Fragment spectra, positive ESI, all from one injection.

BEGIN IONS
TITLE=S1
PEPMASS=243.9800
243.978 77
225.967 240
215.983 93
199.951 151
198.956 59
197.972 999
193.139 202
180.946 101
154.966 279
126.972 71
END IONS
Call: Likely inorganic or metal-containing ion. Confidence 0.80. Elutes at 541 s.

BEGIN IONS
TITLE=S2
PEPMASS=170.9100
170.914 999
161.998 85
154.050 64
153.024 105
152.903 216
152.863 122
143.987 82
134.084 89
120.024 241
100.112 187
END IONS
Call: No confident formula. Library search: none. Elutes at 545 s.

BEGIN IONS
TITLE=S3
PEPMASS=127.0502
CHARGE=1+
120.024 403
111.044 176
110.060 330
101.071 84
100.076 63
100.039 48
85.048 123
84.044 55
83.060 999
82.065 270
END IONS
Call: Ion C5H7N2O2+, likely [M+H]+ of C5H6N2O2; structure open. Some main peaks are unassigned, so the spectrum may be mixed. Elutes at 557 s.

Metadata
Source given for the study: environmental samples
Mass spectrometer: LTQ Orbitrap Velos Pro
Treatment: DBNPA biocide
Time: day 7
Microcosm type: abiotic
Health: hydraulic fracturing impacted
Material: stream water
Setting: Laurel stream
Project: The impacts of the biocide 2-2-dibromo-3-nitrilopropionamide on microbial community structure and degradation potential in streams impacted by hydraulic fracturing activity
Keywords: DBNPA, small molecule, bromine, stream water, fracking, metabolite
